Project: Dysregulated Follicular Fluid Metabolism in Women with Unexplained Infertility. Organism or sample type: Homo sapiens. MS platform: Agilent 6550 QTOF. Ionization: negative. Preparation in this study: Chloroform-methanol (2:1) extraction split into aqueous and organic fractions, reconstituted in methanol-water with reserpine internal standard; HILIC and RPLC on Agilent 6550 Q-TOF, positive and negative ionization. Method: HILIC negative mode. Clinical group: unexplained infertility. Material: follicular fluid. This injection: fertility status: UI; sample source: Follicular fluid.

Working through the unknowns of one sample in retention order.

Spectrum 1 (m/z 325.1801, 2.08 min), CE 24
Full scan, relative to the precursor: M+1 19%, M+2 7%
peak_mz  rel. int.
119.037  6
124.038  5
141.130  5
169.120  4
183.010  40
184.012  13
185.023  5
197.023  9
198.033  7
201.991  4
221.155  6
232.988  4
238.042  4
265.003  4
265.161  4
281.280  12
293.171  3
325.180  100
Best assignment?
Ion formula probably C18H29O3S-. This spectrum alone may not be enough to confirm it.

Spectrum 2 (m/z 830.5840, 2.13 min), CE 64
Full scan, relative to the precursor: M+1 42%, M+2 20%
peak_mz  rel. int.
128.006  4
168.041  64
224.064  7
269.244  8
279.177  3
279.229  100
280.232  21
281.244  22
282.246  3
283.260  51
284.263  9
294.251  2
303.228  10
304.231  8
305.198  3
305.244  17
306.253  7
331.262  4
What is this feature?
Ion formula probably C45H85NO10P-. This spectrum alone may not be enough to confirm it.
Peaks:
168.041 C8H8O4-•
279.229 C18H31O2-

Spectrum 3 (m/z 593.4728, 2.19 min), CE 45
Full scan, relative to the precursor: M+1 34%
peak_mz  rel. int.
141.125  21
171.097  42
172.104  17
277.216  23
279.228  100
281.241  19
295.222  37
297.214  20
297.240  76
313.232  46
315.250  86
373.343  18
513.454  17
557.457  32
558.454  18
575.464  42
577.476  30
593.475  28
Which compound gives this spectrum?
Neutral losses: H2O to 575.464.

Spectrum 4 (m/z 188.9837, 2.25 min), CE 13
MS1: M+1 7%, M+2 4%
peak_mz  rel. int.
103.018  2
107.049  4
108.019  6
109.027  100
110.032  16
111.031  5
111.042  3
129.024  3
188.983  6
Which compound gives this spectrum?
Ion formula probably C6H5O5S-. This spectrum alone may not be enough to confirm it. Some main peaks are unassigned, so the spectrum may be mixed.

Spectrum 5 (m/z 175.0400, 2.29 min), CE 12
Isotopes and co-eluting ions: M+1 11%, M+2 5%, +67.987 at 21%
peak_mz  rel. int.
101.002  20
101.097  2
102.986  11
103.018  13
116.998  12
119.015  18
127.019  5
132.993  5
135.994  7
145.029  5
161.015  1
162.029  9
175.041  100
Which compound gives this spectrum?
Neutral losses: CH2O to 145.029, C3H6 to 132.993.

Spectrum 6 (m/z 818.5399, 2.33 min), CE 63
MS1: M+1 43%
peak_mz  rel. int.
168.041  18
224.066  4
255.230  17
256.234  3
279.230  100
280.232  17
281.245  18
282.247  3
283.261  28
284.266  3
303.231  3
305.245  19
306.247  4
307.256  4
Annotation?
Ion formula probably C44H82ClNO8P-.
Peaks:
255.230 C16H31O2-
279.230 C18H31O2-
281.245 C18H33O2-
283.261 C18H35O2-
305.245 C20H33O2-

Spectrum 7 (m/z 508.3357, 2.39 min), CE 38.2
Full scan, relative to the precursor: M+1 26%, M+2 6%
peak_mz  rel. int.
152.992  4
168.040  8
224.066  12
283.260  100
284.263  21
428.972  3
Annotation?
Candidate ion formulas, none certain: C27H46N3O6- (60% of fragment height).

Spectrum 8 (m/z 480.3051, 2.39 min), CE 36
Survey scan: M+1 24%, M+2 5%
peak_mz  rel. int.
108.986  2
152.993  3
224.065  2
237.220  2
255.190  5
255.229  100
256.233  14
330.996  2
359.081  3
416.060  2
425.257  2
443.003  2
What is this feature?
Ion formula probably C23H47NO7P-. Class: Glycerophospholipids. Possibly formed in the source.
Peaks:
255.229 C16H31O2-

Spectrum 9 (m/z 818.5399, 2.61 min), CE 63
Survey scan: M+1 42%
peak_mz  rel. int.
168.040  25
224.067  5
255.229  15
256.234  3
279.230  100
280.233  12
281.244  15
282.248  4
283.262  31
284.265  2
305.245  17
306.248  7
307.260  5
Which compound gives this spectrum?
Ion formula probably C44H82ClNO8P-.
Peaks:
279.230 C18H31O2-
283.262 C18H35O2-
305.245 C20H33O2-

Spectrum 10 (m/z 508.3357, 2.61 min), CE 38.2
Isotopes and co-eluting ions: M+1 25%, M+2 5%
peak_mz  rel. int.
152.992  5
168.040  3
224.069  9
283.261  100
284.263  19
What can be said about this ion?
[M-H]- of C25H52NO7P; a weak lead is CCCCCCCCCCCCCCCCCC(=O)OCC(O)COP(=O)(O)OCCN(C)C or something close to it. Class: Glycerophospholipids.
Peaks:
283.261 C18H35O2-
Candidates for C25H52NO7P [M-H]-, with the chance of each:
CCCCCCCCCCCCCCCCCC(=O)OCC(O)COP(=O)(O)OCCN(C)C 0.28
none of these 0.72

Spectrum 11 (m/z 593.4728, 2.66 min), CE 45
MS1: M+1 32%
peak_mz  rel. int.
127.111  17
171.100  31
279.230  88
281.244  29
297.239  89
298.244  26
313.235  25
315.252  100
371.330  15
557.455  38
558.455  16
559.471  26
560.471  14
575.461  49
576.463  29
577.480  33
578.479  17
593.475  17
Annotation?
Neutral losses: H2O to 575.461.

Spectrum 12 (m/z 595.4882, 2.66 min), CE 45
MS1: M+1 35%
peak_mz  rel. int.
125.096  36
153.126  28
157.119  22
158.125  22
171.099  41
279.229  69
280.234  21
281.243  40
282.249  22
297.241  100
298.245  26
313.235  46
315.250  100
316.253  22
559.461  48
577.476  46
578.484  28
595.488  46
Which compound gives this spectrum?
Possibly a dimer of the ion at 297.241. Neutral losses: H2O to 577.476.

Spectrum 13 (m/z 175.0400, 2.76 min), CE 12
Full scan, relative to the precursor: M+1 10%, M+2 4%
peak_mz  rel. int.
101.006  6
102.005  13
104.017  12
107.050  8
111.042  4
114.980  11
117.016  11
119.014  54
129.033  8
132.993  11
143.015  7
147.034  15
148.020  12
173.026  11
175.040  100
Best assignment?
Neutral losses: CH4O to 143.015, C3H6 to 132.993.

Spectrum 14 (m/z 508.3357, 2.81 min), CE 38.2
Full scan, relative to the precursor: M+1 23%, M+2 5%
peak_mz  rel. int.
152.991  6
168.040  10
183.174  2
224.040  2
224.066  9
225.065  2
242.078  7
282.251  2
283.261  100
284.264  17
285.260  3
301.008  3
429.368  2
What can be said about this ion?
Ion formula probably C25H51NO7P-. Another ion of the same compound would help confirm this.
Peaks:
242.078 C7H17NO6P-
283.261 C18H35O2-

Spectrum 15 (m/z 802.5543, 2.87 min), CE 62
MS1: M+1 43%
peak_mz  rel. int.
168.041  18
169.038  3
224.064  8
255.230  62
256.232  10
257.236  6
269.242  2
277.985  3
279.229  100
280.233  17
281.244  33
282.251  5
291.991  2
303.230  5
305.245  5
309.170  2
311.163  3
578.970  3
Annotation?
Likely the lipid PC 34:2 (C42H80NO8P, [M+HCOO]-). This scan alone may not settle the call.
Peaks:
168.041 C4H11NO4P-
255.230 C16H31O2-
279.229 C18H31O2-
303.230 C20H31O2-
305.245 C20H33O2-

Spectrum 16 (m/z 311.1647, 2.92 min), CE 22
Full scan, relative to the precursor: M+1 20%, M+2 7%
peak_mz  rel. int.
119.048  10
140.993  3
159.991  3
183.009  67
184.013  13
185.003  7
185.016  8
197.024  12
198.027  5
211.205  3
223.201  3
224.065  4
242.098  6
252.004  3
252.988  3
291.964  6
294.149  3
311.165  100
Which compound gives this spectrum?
Composition C17H27O3S-; not identified further. This scan alone may not settle the call.

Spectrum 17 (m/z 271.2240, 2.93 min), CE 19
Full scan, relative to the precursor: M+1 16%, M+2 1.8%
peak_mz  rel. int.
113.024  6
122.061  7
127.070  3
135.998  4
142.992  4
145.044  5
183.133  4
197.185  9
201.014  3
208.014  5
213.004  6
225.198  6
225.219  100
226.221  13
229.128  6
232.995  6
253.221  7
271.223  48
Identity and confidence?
Neutral losses: CH2O2 to 225.219.

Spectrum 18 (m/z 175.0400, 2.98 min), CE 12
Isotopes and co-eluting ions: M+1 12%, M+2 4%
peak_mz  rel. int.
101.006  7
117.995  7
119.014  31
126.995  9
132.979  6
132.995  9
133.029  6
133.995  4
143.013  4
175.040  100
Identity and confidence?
Likely calcium adduct ion: CaC4H11N2O3-.

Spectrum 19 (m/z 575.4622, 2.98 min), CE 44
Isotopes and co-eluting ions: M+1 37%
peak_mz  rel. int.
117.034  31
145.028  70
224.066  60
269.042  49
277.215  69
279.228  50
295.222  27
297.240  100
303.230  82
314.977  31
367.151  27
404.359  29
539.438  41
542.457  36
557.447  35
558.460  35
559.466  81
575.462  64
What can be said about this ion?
Ion formula probably C36H63O5-.

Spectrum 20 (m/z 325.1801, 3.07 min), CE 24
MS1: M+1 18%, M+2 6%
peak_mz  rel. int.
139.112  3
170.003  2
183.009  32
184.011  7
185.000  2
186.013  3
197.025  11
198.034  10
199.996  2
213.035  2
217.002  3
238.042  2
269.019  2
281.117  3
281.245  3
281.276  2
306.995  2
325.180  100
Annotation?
Ion formula probably C21H25O3-. This scan alone may not settle the call.

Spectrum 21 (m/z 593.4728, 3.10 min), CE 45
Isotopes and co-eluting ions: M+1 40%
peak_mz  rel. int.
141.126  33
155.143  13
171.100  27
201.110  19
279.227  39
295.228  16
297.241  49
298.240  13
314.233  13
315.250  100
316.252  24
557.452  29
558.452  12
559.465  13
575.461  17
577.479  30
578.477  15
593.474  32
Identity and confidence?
Neutral losses: H2O to 575.461, 2 H2O to 557.452.

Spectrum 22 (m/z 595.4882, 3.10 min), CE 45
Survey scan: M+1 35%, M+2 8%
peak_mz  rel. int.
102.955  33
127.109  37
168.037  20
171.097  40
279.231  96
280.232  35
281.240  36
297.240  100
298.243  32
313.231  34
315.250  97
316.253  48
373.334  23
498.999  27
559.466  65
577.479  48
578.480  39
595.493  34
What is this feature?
Possibly a dimer of the ion at 297.240. Neutral losses: H2O to 577.479, 2 H2O to 559.466.

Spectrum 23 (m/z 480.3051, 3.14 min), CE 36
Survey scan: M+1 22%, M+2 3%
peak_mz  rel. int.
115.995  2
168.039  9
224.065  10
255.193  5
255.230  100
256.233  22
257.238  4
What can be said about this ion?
Ion C23H47NO7P-, likely [M-H]- of C23H48NO7P; structure open. Class: Glycerophospholipids.
Peaks:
255.193 C15H27O3-
255.230 C16H31O2-
Candidates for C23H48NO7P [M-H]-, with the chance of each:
CCCCCCCCCCCCCCCC(=O)OCC(O)COP(=O)(O)OCCN(C)C 0.30
none of these 0.70

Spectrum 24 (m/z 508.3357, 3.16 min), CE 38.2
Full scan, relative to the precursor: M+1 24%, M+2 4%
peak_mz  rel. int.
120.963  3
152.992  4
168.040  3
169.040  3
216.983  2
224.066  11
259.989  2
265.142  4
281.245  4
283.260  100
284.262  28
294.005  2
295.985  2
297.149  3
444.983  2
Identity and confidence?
Composition C25H51NO7P-; not identified further. This scan alone may not settle the call.

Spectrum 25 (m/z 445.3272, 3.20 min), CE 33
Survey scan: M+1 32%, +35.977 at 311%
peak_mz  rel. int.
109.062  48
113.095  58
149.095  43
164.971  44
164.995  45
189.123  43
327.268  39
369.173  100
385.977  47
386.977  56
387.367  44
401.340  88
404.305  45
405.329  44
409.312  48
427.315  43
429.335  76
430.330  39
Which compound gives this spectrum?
Neutral losses: H2O to 427.315.
